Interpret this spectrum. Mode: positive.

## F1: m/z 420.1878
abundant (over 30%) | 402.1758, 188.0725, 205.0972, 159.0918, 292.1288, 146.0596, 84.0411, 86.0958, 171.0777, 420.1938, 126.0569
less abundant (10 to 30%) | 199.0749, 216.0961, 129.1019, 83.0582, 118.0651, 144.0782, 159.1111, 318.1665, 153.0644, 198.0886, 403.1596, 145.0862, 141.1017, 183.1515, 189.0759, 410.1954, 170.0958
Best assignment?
Likely NC(=O)CCC(N)C(=O)NC(CO)C(=O)NC(Cc1c[nH]c2ccccc12)C(=O)O or a close isomer (C19H25N5O6, [M+H]+). Likely class: Polypeptides. (p = 0.71). Retention time: 107 s.
Peak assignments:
  86.0958 C5H12N+
  118.0651 C8H8N+
  129.1019 C6H13N2O+
  141.1017 C7H13N2O+
  145.0862 C7H13O3+
  146.0596 C9H8NO+
  159.0918 C10H11N2+
  170.0958 C12H12N+
  171.0777 C7H11N2O3+
  199.0749 C13H11O2+
  205.0972 C11H13N2O2+
  292.1288 C14H18N3O4+
  402.1758 C19H24N5O5+ (loss of H2O)
  403.1596 C19H23N4O6+ (loss of NH3)
Candidates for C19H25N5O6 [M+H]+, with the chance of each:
  NC(=O)CCC(N)C(=O)NC(CO)C(=O)NC(Cc1c[nH]c2ccccc12)C(=O)O (0.71)
  not listed (0.29)

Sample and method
Study organism: Homo sapiens
Mass spectrometer: maXis
Method: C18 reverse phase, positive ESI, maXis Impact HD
Strain: Actinomyces viscosus C505
Setting: anaerobic
Medium: tryptic soy broth
Extract: SPE, 100% methanol elution
Material: culture supernatant
Data set: HMP cultures full set
Accession: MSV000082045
